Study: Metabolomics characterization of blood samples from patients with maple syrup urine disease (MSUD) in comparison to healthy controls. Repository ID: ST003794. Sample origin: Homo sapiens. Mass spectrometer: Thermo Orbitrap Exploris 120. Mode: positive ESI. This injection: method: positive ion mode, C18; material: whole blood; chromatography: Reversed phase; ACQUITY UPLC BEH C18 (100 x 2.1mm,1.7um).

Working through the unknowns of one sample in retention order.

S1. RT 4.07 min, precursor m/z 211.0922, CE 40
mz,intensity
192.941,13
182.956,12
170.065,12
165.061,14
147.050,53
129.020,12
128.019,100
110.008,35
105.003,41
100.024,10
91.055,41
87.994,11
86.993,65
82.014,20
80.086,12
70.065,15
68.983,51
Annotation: Low-mass fragments fit 91.055 C7H7+, 70.065 C4H8N+.

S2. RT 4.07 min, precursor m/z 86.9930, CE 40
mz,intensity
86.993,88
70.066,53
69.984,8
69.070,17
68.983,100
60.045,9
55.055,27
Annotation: Losses from the precursor: H2O to 68.983.

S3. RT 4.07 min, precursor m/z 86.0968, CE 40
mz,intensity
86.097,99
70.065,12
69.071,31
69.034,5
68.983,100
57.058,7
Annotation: Likely formula C5H11N ([M+H]+, ion C5H12N+).

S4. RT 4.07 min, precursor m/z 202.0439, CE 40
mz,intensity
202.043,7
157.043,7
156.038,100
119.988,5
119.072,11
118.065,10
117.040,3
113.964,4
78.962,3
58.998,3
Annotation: The ion is C9H11ClNO2+. What was isolated is the M+2 isotope of that ion.

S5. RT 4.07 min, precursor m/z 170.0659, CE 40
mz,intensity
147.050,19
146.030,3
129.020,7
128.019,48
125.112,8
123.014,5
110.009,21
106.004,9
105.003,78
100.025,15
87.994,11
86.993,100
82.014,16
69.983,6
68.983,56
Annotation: Reads as magnesium adduct ion (MgC6H12NO3+).

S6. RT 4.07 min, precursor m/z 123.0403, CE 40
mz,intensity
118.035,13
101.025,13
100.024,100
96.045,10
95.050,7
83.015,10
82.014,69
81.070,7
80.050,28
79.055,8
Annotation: Reads as magnesium adduct ion (MgC4H7N2O+).

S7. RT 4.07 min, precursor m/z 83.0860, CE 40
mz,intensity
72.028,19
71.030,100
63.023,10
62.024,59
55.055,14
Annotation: Low-mass fragments fit 55.055 C4H7+. The spectrum may be mixed.

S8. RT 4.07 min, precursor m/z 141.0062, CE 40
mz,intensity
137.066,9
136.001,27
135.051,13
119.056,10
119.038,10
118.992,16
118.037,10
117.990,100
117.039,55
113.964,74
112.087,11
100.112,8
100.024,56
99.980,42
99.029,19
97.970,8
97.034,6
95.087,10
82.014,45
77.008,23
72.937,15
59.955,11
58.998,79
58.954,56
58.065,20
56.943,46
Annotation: Reads as magnesium adduct ion (MgC4H6N2Cl+).

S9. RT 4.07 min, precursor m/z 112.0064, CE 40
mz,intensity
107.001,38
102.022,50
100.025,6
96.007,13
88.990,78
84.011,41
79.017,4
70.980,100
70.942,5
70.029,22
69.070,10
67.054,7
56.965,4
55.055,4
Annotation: Reads as calcium adduct ion (CaC3H6NO+).

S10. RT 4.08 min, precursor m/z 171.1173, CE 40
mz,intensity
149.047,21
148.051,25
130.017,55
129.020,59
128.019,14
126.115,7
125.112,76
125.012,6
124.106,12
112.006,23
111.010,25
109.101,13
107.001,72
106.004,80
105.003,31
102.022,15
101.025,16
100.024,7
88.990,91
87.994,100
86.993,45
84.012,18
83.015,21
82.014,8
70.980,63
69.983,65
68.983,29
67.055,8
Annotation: Losses from the precursor: CH2O2 to 125.112. Low-mass fragments fit 67.055 C5H7+. The spectrum may be mixed.

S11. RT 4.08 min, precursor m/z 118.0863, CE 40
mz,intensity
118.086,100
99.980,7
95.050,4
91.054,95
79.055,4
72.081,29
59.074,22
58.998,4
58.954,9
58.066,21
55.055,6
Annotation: The ion is C5H12NO2+. The spectrum may be mixed.

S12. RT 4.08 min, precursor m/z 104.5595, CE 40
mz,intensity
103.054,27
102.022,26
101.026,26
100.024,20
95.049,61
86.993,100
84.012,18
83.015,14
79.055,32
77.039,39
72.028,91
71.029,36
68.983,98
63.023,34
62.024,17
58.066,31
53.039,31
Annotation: Unknown. The spectrum may be mixed.

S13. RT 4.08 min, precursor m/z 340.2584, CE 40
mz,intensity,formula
340.259,100,C18H34N3O3+ precursor
323.251,9,
322.248,52,
228.158,3,
227.175,17,C12H23N2O2+
226.191,5,C12H24N3O+
210.167,4,
209.164,37,C12H21N2O+
115.094,2,
114.091,40,C6H12NO+
113.107,15,C6H13N2+
96.081,34,C6H10N+
79.054,4,C6H7+
69.070,13,C5H9+
Annotation: The ion is C18H34N3O3+.

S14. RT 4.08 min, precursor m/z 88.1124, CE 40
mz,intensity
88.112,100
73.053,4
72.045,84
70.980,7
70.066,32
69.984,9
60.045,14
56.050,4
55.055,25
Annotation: No annotation. The spectrum may be mixed.

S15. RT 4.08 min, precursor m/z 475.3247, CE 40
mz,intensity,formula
475.324,100,C24H44N4NaO4+ precursor
362.230,1,C19H33NNaO4+
267.154,1,
266.162,1,C14H22N2O3+•
243.136,1,C14H20NaO2+
187.109,1,C11H16NaO+
129.102,1,C6H13N2O+
120.081,1,C8H10N+
86.096,2,C5H12N+
84.081,1,C5H10N+
84.044,1,C4H6NO+
72.081,2,C4H10N+
70.065,4,C4H8N+
62.002,1,C4N+
Annotation: Likely O=C1CCCCCNC(=O)CCCCCNC(=O)CCCCCNC(=O)CCCCCN1 (C24H44N4O4, [M+Na]+). Class: Lactams. This ion alone may not settle the call.

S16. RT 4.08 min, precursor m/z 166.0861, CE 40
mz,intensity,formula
166.086,3,C9H12NO2+ precursor
149.023,4,
131.048,4,
121.084,8,
120.081,100,C8H10N+ phenylalanine immonium
103.055,6,C8H7+ loss of CH5NO2
84.960,27,
Annotation: Likely Phenylalanine, NC(Cc1ccccc1)C(=O)O (C9H11NO2, [M+H]+).
Structure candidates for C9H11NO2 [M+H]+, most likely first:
Phenylalanine, NC(Cc1ccccc1)C(=O)O, p=0.83
none of these, p=0.17

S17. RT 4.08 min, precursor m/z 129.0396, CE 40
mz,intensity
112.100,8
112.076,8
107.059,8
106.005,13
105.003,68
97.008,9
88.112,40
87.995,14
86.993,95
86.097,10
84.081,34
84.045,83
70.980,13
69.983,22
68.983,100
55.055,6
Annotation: Reads as magnesium adduct ion (MgC4H9O3+). The spectrum may be mixed.

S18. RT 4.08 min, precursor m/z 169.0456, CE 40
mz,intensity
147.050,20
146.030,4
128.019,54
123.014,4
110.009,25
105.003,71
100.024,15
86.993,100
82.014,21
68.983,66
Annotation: Reads as magnesium adduct ion (MgC5H9N2O3+).

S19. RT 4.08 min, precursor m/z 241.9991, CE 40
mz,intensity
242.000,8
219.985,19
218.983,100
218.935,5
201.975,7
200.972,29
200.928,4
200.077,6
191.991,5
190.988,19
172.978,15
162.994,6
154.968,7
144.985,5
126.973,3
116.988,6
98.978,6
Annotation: Likely inorganic or metal-containing ion.
